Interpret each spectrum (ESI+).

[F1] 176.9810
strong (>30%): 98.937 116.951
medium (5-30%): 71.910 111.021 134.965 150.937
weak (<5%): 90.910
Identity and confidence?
Likely inorganic or metal-containing ion. Retention 0.1 min.

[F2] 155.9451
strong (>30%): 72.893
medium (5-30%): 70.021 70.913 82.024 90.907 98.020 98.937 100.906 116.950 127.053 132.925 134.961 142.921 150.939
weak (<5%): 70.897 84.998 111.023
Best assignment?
Likely inorganic or metal-containing ion. Retention 0.2 min.

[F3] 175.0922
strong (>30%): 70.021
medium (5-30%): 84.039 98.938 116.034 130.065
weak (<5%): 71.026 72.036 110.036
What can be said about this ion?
Unknown. Retention 0.3 min.

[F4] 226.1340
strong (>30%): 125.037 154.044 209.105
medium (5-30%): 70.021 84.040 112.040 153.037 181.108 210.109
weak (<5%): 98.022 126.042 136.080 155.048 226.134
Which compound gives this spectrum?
Tentative composition C14H16N3+. This scan alone may not settle the call. Retention 0.3 min.

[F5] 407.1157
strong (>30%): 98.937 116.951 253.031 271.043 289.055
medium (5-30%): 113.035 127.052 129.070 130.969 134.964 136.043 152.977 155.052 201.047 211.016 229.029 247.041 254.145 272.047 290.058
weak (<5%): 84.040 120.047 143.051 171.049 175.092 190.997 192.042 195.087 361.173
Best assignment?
Fragments with one fitting formula: 129.070 C10H9+, 113.035 C4H5N2O2+. Retention 0.4 min.

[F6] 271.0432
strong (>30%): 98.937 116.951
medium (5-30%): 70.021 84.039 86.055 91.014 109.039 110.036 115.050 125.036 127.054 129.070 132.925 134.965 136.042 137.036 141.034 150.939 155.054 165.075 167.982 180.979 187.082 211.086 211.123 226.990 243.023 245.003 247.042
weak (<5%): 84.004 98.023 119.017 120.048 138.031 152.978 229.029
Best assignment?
Fragments with one fitting formula: 129.070 C10H9+, 127.054 C10H7+, 115.050 C4H7N2O2+, 109.039 C5H5N2O+. Retention 0.4 min.

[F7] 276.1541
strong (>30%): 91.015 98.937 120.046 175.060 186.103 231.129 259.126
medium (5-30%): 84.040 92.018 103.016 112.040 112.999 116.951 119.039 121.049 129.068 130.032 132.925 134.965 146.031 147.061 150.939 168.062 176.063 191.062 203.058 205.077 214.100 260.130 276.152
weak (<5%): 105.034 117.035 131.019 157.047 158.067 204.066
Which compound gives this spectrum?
Mass differences fit NH3 to 259.126. Retention 0.7 min.

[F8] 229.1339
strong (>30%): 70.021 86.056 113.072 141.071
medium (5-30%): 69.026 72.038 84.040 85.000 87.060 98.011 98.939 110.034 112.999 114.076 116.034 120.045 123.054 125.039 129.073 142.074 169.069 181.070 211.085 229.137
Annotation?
Fragments with one fitting formula: 113.072 C5H9N2O+. Retention 0.7 min.

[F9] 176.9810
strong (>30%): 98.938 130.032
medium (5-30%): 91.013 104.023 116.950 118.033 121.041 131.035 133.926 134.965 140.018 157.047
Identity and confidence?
Likely inorganic or metal-containing ion. This scan alone may not settle the call. Retention 0.9 min.

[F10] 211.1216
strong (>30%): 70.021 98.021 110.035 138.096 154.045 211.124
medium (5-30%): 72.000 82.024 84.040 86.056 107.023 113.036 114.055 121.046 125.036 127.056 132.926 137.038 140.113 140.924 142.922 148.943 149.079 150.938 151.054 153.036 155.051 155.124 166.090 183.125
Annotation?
Mass differences fit CO to 183.125. Retention 0.9 min.

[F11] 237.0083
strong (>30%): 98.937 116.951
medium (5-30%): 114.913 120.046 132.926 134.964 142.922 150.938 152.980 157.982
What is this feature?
Likely inorganic or metal-containing ion. Retention 1.3 min.

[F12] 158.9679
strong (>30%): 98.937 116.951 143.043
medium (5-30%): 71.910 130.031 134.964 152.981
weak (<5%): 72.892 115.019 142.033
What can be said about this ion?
Likely inorganic or metal-containing ion. Retention 1.5 min.

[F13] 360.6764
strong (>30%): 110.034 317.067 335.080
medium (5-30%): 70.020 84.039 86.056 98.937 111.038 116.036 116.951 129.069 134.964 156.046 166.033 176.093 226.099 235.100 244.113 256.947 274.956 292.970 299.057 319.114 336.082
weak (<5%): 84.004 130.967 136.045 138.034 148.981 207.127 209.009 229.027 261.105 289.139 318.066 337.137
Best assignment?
Fragments with one fitting formula: 129.069 C10H9+, 110.034 C4H4N3O+. Retention 1.6 min.

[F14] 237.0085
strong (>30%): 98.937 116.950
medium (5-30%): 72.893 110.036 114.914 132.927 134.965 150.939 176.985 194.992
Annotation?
Likely inorganic or metal-containing ion. Retention 2.0 min.

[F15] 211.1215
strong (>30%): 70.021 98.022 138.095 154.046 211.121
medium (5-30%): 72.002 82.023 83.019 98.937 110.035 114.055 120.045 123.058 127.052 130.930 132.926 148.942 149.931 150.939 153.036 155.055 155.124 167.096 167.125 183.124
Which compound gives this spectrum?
Not annotated. Retention 2.1 min.

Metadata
Source: Paenibacillus
Acquired on: impact HD
Study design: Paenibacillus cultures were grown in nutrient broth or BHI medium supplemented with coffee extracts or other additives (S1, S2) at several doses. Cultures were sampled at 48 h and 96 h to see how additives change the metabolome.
Medium: BHI
Time: 96 h
Material: bacterial culture extract
Dataset: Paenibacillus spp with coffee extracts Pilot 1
Tags: Paenibacillus, Coffee
Accession: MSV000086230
